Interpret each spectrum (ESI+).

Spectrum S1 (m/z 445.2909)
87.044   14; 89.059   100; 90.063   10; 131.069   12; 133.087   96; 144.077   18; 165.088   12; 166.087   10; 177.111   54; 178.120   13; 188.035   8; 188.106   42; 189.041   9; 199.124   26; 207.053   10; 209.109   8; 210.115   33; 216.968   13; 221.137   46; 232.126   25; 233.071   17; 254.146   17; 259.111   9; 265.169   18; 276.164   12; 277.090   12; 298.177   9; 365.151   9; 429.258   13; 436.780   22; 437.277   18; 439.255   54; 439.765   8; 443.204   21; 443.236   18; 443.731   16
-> Small ions: 89.059 C4H9O2+, 87.044 C4H7O2+. Possible markers: 89.059 (polyethylene glycol unit). RT = 209 s

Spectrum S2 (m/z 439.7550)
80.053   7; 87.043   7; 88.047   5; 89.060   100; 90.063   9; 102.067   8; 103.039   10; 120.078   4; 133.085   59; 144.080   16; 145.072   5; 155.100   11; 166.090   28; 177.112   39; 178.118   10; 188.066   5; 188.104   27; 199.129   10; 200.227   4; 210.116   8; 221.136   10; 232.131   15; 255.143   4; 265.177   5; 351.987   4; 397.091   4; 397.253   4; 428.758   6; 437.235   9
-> Small ions: 144.080 C10H10N+, 103.039 C4H7O3+, 89.060 C4H9O2+. Possible markers: 89.060 (polyethylene glycol unit). RT = 209 s

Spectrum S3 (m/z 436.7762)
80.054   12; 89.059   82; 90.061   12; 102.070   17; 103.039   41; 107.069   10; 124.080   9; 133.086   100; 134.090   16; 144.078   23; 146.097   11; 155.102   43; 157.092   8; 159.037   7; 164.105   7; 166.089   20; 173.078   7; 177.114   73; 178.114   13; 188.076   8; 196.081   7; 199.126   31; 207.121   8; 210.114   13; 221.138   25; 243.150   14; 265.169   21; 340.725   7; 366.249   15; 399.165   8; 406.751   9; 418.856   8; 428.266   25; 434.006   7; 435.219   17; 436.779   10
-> Small ions: 133.086 C6H13O3+, 103.039 C4H7O3+. Possible markers: 133.086 (polyethylene glycol unit). RT = 210 s

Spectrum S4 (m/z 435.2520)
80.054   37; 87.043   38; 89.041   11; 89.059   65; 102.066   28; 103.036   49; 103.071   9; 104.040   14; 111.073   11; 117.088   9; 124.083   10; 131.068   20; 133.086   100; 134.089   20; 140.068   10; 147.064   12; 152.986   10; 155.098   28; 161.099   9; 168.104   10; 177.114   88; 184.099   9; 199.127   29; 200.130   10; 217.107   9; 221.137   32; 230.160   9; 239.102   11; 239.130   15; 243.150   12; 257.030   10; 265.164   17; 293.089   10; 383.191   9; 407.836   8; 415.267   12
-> Small ions: 133.086 C6H13O3+, 102.066 C3H8N3O+. Possible markers: 133.086 (polyethylene glycol unit). RT = 211 s

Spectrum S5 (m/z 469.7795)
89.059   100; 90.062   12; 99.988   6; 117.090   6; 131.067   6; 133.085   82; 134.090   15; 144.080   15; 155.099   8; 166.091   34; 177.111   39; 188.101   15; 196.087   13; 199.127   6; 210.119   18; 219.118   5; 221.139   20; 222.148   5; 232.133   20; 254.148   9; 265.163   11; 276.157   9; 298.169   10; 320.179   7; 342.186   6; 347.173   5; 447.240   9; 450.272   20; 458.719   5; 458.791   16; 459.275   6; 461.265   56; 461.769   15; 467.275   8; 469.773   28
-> Small ions: 144.080 C10H10N+, 89.059 C4H9O2+. Possible markers: 89.059 (polyethylene glycol unit). RT = 211 s

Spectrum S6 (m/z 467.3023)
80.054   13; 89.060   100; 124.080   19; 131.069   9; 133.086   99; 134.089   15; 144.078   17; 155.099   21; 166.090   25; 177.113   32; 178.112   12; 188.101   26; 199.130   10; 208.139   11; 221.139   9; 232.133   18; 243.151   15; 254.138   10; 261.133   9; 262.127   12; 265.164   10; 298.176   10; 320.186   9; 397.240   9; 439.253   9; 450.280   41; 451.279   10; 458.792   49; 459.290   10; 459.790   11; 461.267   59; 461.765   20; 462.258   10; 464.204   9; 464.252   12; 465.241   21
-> Tentative composition C26H43O7+. This scan alone may not settle the call. Much of the strong signal is not assigned to this ion. RT = 212 s

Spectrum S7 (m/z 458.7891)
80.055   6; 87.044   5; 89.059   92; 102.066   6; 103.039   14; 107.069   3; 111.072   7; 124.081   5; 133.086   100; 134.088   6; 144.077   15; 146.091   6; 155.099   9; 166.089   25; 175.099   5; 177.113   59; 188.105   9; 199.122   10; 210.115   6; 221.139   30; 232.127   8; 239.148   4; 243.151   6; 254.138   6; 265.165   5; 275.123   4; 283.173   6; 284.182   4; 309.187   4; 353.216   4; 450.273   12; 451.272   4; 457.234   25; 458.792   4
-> Small ions: 133.086 C6H13O3+, 103.039 C4H7O3+, 102.066 C3H8N3O+. Possible markers: 133.086 (polyethylene glycol unit). RT = 212 s

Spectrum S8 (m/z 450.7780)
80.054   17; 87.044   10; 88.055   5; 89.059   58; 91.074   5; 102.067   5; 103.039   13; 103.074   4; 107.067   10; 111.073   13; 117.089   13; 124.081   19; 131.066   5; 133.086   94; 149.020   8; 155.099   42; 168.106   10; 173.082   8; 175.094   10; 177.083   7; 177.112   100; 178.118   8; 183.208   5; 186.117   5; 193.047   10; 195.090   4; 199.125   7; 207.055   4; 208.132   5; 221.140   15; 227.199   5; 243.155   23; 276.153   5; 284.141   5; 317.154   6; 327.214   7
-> Small ions: 173.082 C9H9N4+, 133.086 C6H13O3+, 87.044 C4H7O2+. Possible markers: 133.086 (polyethylene glycol unit). RT = 212 s

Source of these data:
Organism: Homo sapiens
MS platform: maXis
Preparation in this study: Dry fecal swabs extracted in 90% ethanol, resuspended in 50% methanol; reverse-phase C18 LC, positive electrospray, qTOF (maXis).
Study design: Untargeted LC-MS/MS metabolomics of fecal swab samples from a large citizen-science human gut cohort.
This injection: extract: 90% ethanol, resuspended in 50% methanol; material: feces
Title: AmericanGut3K dataset
